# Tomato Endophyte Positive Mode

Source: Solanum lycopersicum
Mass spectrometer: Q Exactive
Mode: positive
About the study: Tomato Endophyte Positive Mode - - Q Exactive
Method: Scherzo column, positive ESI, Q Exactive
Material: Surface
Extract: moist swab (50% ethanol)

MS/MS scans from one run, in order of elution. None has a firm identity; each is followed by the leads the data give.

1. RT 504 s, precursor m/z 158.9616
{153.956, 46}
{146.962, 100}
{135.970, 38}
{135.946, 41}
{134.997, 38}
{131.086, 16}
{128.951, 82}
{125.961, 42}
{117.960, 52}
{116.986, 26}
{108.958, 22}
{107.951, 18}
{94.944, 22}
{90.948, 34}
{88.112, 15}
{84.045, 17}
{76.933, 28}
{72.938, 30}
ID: Likely inorganic or metal-containing ion.

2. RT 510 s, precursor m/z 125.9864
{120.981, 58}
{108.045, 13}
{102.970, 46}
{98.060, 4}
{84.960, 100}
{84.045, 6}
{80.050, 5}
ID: Reads as calcium adduct ion (CaC3H4NO2+).

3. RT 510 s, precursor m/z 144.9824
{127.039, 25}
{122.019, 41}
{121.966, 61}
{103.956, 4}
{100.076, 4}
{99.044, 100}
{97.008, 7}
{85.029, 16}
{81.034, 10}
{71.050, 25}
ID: Likely inorganic or metal-containing ion. This scan alone may not settle the call.

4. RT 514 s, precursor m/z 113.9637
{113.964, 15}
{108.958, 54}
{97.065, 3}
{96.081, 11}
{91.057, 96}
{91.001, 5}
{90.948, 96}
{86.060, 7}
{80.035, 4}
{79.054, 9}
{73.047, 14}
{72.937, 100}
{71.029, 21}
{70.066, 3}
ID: Reads as iron adduct ion (FeC2H4NO+).

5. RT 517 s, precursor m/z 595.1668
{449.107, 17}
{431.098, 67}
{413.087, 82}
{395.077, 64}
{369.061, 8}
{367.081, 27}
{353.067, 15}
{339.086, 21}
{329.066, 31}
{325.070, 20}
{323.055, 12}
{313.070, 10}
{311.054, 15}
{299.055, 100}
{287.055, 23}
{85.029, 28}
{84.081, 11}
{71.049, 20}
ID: Fragments with one fitting formula: 85.029 C4H5O2+, 84.081 C5H10N+, 71.049 C4H7O+.

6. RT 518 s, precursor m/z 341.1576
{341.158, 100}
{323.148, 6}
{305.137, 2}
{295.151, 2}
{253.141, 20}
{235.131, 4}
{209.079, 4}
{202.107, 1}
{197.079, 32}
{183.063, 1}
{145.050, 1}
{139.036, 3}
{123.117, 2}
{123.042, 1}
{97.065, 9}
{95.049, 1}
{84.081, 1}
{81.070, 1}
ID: Tentative composition C15H26NaO7+.
Assigned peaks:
- 81.070 = C6H9+
- 97.065 = C6H9O+
- 123.117 = C9H15+
- 139.036 = C5H8NaO3+
- 197.079 = C8H14NaO4+
- 209.079 = C9H14NaO4+
- 235.131 = C12H20NaO3+
- 253.141 = C12H22NaO4+ (C3H4O3 lost)
- 295.151 = C14H24NaO5+ (CH2O2 lost)
- 323.148 = C15H24NaO6+ (H2O lost)
- 341.158 = C15H26NaO7+ precursor

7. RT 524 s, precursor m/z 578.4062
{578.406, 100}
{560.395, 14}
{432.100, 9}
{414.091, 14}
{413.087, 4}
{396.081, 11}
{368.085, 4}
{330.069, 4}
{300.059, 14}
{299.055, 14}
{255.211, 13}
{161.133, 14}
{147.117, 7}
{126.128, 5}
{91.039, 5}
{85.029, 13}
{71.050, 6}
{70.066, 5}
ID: Tentative composition C33H56NO7+.

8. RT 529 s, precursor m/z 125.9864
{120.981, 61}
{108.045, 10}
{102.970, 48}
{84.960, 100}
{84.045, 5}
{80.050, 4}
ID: Reads as calcium adduct ion (CaC3H4NO2+).

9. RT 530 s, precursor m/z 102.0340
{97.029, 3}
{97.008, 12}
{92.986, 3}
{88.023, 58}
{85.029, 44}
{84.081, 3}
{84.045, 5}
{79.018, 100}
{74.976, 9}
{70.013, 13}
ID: Unknown.

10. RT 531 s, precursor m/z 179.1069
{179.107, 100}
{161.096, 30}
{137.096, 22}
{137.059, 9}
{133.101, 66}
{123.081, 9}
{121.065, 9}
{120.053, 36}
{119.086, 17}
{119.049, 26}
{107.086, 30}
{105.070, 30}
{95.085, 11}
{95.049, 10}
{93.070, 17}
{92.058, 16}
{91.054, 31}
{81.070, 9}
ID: Likely formula C11H14O2 ([M+H]+, ion C11H15O2+).
Candidates, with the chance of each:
- Loliolide, CC1(C)CC(O)CC2(C)OC(=O)C=C12 as [M+H-H2O]+ 0.19
- 4a,7-dimethyl-6,8a-dihydro-5H-chromen-2-one, CC1=CC2OC(=O)C=CC2(C)CC1 as [M+H]+ 0.04
- none of these 0.77
Assigned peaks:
- 81.070 = C6H9+ (C5H6O2 lost)
- 91.054 = C7H7+ (C4H8O2 lost)
- 93.070 = C7H9+ (C4H6O2 lost)
- 95.049 = C6H7O+ (C5H8O lost)
- 95.085 = C7H11+ (C4H4O2 lost)
- 105.070 = C8H9+ (C3H6O2 lost)
- 107.086 = C8H11+ (C3H4O2 lost)
- 119.049 = C8H7O+ (C3H8O lost)
- 119.086 = C9H11+ (C2H4O2 lost)
- 121.065 = C8H9O+ (C3H6O lost)
- 123.081 = C8H11O+ (C3H4O lost)
- 133.101 = C10H13+ (CH2O2 lost)
- 137.059 = C8H9O2+ (C3H6 lost)
- 137.096 = C9H13O+ (C2H2O lost)
- 161.096 = C11H13O+ (H2O lost)
- 179.107 = C11H15O2+ precursor

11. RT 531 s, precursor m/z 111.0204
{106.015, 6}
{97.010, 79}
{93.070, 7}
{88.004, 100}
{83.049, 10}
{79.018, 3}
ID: Not annotated.

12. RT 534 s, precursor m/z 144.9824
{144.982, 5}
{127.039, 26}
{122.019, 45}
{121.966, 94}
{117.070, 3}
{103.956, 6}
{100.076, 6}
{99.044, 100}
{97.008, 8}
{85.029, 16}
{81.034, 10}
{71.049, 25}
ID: Likely inorganic or metal-containing ion. This scan alone may not settle the call.

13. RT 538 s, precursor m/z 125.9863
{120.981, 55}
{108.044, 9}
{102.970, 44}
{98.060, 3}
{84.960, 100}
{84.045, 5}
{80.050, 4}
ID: Reads as calcium adduct ion (CaC3H4NO2+).

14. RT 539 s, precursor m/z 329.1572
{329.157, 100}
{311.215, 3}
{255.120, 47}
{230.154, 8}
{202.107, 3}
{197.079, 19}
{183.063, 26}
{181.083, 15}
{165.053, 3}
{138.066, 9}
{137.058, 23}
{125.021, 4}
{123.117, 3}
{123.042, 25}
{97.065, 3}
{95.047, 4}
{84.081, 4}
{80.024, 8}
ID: Likely formula C14H26O7 ([M+Na]+, ion C14H26NaO7+).
Assigned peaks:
- 95.047 = C4H8NaO+
- 97.065 = C6H9O+
- 123.042 = C5H8NaO2+
- 123.117 = C9H15+
- 125.021 = C4H6NaO3+
- 137.058 = C6H10NaO2+
- 165.053 = C7H10NaO3+
- 181.083 = C8H14NaO3+
- 183.063 = C7H12NaO4+
- 197.079 = C8H14NaO4+
- 255.120 = C11H20NaO5+ (C3H6O2 lost)
- 329.157 = C14H26NaO7+ precursor

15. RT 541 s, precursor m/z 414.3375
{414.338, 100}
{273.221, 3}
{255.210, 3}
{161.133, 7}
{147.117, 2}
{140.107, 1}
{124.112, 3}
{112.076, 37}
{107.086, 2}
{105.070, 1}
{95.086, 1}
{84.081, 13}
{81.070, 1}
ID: Likely formula C27H43NO2 ([M+H]+, ion C27H44NO2+).
Candidates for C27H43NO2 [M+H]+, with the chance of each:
- CC1C=CC2(NC1)OC1CC3C4CCC5CC(O)CCC5(C)C4CCC3(C)C1C2C (in silico) 0.11
- CC1CNC2=C(C1)OC1CC3C4CCC5CC(O)CCC5(C)C4CCC3(C)C1C2C 0.06
- CC1CN=C(C(C)C2CCC3C4CCC5CC(O)CCC5(C)C4CCC23C)C(=O)C1 0.05
- none of these 0.78
Assigned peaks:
- 81.070 = C6H9+
- 84.081 = C5H10N+
- 107.086 = C8H11+
- 112.076 = C6H10NO+
- 124.112 = C8H14N+
- 147.117 = C11H15+
- 161.133 = C12H17+
- 255.210 = C19H27+
- 273.221 = C19H29O+
- 414.338 = C27H44NO2+ precursor

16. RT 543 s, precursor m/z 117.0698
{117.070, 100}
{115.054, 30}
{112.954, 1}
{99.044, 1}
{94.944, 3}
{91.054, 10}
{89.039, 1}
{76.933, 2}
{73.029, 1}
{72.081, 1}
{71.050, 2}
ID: Composition C9H9+; not identified further.

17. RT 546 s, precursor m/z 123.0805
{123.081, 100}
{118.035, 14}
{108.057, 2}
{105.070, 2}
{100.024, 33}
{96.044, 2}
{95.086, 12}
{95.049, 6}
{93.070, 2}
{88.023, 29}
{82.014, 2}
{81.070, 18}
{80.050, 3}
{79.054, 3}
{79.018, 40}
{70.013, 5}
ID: Likely formula C8H10O ([M+H]+, ion C8H11O+).

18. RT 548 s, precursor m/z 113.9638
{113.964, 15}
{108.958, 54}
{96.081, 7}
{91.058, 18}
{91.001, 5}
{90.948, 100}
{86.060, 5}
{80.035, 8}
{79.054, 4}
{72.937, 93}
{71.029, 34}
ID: Reads as iron adduct ion (FeC2H4NO+).

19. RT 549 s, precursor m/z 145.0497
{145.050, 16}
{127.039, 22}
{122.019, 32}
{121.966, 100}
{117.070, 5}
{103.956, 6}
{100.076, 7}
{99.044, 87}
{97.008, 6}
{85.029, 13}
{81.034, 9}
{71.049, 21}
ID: Composition C6H9O4+; not identified further.
Assigned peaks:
- 71.049 = C4H7O+ (C2H2O3 lost)
- 81.034 = C5H5O+ (CH2O2 + H2O lost)
- 85.029 = C4H5O2+ (C2H4O2 lost)
- 99.044 = C5H7O2+ (CH2O2 lost)
- 127.039 = C6H7O3+ (H2O lost)
- 145.050 = C6H9O4+ precursor

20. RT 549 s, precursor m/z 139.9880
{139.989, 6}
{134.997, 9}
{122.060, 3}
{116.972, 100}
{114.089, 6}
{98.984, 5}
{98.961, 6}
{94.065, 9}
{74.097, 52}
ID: Likely inorganic or metal-containing ion. This scan alone may not settle the call.

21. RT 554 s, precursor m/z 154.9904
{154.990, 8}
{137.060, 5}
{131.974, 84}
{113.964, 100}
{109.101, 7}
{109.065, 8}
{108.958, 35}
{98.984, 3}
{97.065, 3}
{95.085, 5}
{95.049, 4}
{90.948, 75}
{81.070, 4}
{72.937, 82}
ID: Likely inorganic or metal-containing ion.

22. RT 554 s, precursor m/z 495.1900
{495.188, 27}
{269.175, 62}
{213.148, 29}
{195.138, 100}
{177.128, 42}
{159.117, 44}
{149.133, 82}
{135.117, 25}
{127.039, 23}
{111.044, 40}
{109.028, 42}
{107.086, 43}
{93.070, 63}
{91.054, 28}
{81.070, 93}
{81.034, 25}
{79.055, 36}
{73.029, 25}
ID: Fragments with one fitting formula: 159.117 C12H15+, 149.133 C11H17+, 135.117 C10H15+, 111.044 C6H7O2+, 107.086 C8H11+, 93.070 C7H9+, 91.054 C7H7+, 81.070 C6H9+, 81.034 C5H5O+, 79.055 C6H7+, 73.029 C3H5O2+. Ranked ion formulas (unconfirmed): C21H35O11S+, score 0.11.

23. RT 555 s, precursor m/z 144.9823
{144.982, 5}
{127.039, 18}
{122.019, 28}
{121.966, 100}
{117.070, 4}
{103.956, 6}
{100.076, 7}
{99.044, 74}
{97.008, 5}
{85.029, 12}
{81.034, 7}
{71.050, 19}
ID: Likely inorganic or metal-containing ion. This scan alone may not settle the call.

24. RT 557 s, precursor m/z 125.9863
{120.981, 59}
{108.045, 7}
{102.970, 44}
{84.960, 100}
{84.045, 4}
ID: Reads as calcium adduct ion (CaC3H4NO2+).

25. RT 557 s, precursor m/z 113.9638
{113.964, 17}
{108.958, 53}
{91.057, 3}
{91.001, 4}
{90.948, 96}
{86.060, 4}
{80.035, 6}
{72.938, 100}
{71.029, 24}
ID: Reads as iron adduct ion (FeC2H4NO+).
